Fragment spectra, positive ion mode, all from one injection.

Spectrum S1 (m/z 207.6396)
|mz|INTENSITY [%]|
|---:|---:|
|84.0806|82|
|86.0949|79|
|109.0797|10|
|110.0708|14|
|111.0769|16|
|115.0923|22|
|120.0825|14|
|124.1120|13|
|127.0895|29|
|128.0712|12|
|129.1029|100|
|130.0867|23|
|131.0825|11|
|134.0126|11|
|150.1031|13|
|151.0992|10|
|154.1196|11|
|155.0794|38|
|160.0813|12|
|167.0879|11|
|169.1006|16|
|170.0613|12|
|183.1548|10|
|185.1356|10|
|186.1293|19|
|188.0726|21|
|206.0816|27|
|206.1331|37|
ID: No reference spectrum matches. No formula scored well. RT 45 s.

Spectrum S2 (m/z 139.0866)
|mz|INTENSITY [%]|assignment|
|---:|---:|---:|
|77.0167|2||
|80.0488|2|C5H6N+ loss of C2H5NO|
|82.0287|2|C4H4NO+ loss of C3H7N|
|93.0438|3||
|94.0634|3||
|95.0262|2||
|96.0745|2||
|98.0352|2||
|99.0800|2|C6H11O+ loss of CN2|
|106.0515|2||
|107.0278|2||
|108.0393|1||
|108.0675|1||
|109.0201|1||
|109.0752|24||
|110.0823|2||
|111.0814|2||
|112.0733|1||
|120.0387|2||
|121.0262|2||
|121.0754|34|C7H9N2+ loss of H2O|
|122.0775|1||
|123.0645|1||
|126.9616|2||
|128.0199|2||
|130.0655|2||
|137.0245|2||
|139.0864|100|C7H11N2O+ precursor|
ID: C7H11N2O+; most likely C7H10N2O as [M+H]+. No structure assigned. This scan alone may not settle the call. RT 58 s.
Candidates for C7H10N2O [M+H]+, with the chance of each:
2-(3-methylpyrazin-2-yl)ethanol, Cc1nccnc1CCO, p=0.27
2-(6-methylpyrazin-2-yl)ethanol, Cc1cncc(CCO)n1, p=0.19
2-(5-methylpyrazin-2-yl)ethanol, Cc1cnc(CCO)cn1, p=0.04
3-(2-methyl-1H-imidazol-5-yl)prop-2-en-1-ol, Cc1ncc(C=CCO)[nH]1, p=0.03
something else, p=0.47

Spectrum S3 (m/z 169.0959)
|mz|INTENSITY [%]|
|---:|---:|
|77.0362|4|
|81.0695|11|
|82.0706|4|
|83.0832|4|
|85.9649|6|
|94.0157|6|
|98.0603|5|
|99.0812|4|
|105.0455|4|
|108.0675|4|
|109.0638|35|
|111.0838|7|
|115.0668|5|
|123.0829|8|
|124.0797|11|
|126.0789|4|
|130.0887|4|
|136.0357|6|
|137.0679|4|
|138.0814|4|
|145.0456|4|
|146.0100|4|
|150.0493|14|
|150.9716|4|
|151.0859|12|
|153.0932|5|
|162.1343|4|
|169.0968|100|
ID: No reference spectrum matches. No formula scored well. Mass differences fit H2O to 151.0859. Fragments with one fitting formula: 99.0812 C6H11O+, 81.0695 C6H9+. RT 54 s.

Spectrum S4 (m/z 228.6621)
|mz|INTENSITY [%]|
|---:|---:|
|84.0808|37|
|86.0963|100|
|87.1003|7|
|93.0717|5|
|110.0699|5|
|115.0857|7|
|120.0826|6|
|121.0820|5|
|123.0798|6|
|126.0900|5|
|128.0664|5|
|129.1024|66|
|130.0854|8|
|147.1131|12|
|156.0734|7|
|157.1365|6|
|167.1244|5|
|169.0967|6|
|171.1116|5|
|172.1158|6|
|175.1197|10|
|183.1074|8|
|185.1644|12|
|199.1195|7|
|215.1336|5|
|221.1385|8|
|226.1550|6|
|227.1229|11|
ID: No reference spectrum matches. No formula scored well. RT 51 s.

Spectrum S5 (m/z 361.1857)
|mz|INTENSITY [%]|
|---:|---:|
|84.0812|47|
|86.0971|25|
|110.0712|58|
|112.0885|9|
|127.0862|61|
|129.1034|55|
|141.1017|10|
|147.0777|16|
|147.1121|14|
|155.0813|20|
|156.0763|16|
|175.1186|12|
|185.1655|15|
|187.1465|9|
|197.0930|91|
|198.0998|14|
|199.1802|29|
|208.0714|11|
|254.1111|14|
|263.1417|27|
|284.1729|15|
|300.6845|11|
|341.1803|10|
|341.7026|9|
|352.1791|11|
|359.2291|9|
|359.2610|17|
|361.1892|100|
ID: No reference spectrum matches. No formula scored well. Mass differences fit HF to 341.1803. Fragments with one fitting formula: 156.0763 C6H10N3O2+, 147.1121 C6H15N2O2+, 129.1034 C6H13N2O+, 110.0712 C5H8N3+, 86.0971 C5H12N+, 84.0812 C5H10N+. RT 50 s.

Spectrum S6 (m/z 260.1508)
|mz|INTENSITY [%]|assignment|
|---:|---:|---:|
|84.0442|44|C4H6NO+|
|84.0812|100|C5H10N+|
|85.0854|15||
|86.0963|68|C5H12N+|
|101.0696|20||
|110.0729|15||
|116.0692|24||
|120.0801|61|C8H10N+|
|121.0831|15||
|127.0870|18||
|128.1070|14|C7H14NO+|
|129.1020|48||
|130.0505|54|C5H8NO3+|
|136.0793|19||
|139.0105|11||
|146.0560|13||
|147.0764|25||
|147.1127|32||
|149.1071|12||
|157.0995|10||
|194.1153|15||
|208.1111|10|C12H16O3+•|
|226.1549|67||
|227.1606|12||
|228.1700|14||
|232.1358|12||
|244.1588|10||
|245.1255|13||
ID: Best ion formula, uncertain: C12H22NO5+. The call may need more than this one scan. RT 58 s.

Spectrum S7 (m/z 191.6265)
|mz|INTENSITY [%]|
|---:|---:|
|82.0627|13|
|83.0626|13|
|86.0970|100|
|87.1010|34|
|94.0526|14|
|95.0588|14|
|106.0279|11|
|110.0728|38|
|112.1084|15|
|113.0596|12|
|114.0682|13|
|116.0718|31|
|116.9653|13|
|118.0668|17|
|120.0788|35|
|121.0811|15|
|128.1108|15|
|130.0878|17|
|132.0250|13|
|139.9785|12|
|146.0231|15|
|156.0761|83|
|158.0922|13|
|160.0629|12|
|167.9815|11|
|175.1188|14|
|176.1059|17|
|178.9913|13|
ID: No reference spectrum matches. No formula scored well. RT 56 s.

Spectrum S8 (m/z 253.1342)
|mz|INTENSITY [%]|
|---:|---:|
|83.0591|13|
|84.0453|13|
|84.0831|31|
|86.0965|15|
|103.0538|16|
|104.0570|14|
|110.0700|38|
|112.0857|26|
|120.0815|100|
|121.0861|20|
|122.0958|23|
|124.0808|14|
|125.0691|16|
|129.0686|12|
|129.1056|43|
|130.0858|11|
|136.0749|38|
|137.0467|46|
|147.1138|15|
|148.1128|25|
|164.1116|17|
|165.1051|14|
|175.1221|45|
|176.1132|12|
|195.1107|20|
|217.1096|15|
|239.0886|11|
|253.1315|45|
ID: Best ion formula, uncertain: C16H17N2O+. RT 60 s.

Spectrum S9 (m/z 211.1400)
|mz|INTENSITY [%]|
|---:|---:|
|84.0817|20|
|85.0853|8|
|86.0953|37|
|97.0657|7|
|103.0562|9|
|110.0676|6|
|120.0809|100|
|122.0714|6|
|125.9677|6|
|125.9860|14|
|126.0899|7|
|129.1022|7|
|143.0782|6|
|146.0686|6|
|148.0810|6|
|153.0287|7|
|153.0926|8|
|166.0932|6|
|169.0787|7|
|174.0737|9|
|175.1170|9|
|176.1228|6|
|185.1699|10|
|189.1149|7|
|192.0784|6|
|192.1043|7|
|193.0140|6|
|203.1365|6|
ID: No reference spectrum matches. No formula scored well. RT 58 s.

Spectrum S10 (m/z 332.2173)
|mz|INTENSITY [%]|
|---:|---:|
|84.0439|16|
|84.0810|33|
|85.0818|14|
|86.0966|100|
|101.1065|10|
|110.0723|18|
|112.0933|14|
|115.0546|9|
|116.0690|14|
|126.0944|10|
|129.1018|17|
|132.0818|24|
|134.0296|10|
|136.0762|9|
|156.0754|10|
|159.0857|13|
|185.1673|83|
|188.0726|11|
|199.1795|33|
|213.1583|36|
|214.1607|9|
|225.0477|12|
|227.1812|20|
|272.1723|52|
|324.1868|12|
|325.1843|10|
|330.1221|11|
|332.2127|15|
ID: Best ion formula, uncertain: C15H30N3O5+. This scan alone may not settle the call. RT 57 s.

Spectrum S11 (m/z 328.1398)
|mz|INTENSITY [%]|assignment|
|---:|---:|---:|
|84.0814|19|C5H10N+|
|86.0959|21|C5H12N+|
|97.0267|8||
|109.0669|8||
|110.0723|22||
|112.0861|8||
|118.0644|10|C8H8N+|
|120.0802|28|C8H10N+|
|129.1027|30||
|130.0539|13||
|132.0804|18|C9H10N+|
|145.0760|12||
|160.1015|8||
|166.0891|8||
|175.1056|8||
|178.0825|8||
|181.0845|8||
|191.0010|8||
|209.1278|8||
|228.1142|7||
|236.1413|10||
|238.1200|7||
|264.1244|26|C14H18NO4+ loss of CH2O2 + H2O|
|292.1159|35||
|293.1247|13|C15H19NO5+•|
|310.1298|100|C15H20NO6+ loss of H2O|
|311.1459|11||
|326.0234|7||
ID: Best ion formula, uncertain: C15H22NO7+. RT 48 s.

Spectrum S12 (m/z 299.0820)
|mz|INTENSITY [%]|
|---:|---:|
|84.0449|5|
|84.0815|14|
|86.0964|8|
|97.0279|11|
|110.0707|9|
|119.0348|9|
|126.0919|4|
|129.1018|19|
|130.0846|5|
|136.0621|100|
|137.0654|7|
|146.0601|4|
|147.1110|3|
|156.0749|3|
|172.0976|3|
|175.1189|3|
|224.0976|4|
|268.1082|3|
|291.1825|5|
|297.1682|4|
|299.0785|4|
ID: Best ion formula, uncertain: C11H15N4O4S+. The call may need more than this one scan. RT 59 s.

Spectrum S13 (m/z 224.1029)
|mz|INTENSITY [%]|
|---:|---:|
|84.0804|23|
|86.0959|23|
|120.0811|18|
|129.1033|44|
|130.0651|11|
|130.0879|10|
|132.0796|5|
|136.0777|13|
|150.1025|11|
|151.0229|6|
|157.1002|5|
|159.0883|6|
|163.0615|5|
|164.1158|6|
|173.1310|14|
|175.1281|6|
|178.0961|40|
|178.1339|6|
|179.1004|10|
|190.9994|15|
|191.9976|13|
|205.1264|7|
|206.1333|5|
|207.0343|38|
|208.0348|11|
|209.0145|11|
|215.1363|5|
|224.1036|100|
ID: C10H14N3O3+; most likely C10H13N3O3 as [M+H]+. No structure assigned. RT 53 s.

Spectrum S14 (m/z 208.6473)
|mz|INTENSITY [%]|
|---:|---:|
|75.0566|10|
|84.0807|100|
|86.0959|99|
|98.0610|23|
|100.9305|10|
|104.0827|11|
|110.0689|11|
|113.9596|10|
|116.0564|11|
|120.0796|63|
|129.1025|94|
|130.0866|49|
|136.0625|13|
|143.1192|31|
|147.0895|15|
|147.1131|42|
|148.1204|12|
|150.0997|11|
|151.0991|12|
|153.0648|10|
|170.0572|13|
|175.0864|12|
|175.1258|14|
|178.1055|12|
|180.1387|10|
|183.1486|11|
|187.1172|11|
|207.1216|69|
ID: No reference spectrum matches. No formula scored well. RT 53 s.

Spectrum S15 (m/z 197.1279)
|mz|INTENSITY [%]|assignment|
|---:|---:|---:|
|83.0607|7|C4H7N2+|
|84.0452|11|C4H6NO+|
|84.0804|71|C5H10N+|
|85.0473|11||
|93.0699|8|C7H9+|
|95.0880|6||
|103.0508|9|C3H7N2O2+ loss of C7H10|
|109.0732|14||
|110.0707|15||
|117.0562|8||
|120.0811|100|C8H10N+ loss of C2H7NO2|
|121.0769|15|C7H9N2+ loss of C3H8O2|
|124.0222|7||
|124.1118|11|C8H14N+ loss of C2H3NO2|
|126.0721|7||
|129.1022|24|C6H13N2O+ loss of C4H4O|
|135.0924|13|C8H11N2+ loss of C2H6O2|
|139.0780|8||
|139.1017|7||
|146.0706|7||
|147.1148|40||
|154.0960|9||
|156.1050|7||
|163.0878|22|C9H11N2O+ loss of CH6O|
|166.0829|7||
|178.0854|15||
|181.0989|22||
|197.1279|52|C10H17N2O2+ precursor|
ID: Ion formula C10H17N2O2+; adduct and structure open. This scan alone may not settle the call. RT 46 s.

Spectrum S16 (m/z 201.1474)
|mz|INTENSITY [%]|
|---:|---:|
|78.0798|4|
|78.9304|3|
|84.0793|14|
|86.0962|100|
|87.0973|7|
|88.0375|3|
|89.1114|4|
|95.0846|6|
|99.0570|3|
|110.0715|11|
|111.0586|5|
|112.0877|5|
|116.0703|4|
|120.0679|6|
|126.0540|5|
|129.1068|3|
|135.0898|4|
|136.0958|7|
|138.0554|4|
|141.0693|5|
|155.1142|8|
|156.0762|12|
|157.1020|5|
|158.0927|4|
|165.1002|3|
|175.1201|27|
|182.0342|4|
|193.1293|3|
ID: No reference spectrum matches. No formula scored well. RT 49 s.

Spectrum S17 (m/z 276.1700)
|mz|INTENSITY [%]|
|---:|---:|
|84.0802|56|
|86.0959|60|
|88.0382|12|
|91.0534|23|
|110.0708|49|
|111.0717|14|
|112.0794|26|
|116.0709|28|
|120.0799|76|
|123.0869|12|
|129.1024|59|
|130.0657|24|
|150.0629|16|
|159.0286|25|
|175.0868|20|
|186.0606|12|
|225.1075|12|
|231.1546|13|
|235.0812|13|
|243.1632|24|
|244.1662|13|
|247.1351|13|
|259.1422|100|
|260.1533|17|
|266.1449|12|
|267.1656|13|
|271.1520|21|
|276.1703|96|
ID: Best ion formula, uncertain: C15H22N3O2+. This scan alone may not settle the call. RT 56 s.

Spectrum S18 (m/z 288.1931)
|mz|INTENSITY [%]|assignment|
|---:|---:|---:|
|83.0602|6|C4H7N2+|
|84.0462|11||
|84.0804|27|C5H10N+|
|86.0964|100|C5H12N+|
|100.0751|6|C5H10NO+|
|100.1132|8|C6H14N+|
|102.0534|7||
|110.0719|13|C5H8N3+|
|112.0517|17|C4H6N3O+|
|113.0702|8|C5H9N2O+|
|115.0850|6||
|120.0656|9|C4H10NO3+|
|126.0517|7||
|127.0370|11|C4H5N3O2+•|
|129.1024|10|C6H13N2O+|
|130.0509|8|C5H8NO3+|
|136.0634|13|C7H8N2O+•|
|147.1124|8|C6H15N2O2+|
|175.1089|26|C7H15N2O3+|
|177.0923|8|C11H13O2+|
|185.1651|57|C10H21N2O+|
|186.1719|6||
|189.1227|10|C8H17N2O3+ loss of C5H9NO|
|199.1414|10||
|213.1593|28|C11H21N2O2+ loss of C2H5NO2|
|265.1410|7||
|270.2011|6||
|278.1494|6||
ID: Best ion formula, uncertain: C13H26N3O4+. RT 48 s.

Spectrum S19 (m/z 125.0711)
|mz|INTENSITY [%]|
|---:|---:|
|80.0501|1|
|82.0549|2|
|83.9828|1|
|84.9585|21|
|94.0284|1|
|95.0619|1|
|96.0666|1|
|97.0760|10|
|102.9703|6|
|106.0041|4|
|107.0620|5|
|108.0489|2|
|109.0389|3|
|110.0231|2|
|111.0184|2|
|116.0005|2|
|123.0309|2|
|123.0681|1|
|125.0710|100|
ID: C6H9N2O+; most likely C6H8N2O as [M+H]+. No structure assigned. RT 51 s.

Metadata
Source: Eggerthella lenta
MS platform: maXis
Preparation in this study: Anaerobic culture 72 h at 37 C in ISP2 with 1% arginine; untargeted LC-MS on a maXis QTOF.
Strain: DSM11863
Time: 72 h
Method: maXis
Medium: ISP2 with 1% arginine
Setting: anaerobic, 37 C
Study: UCSF E lenta cultures of 30 isolates
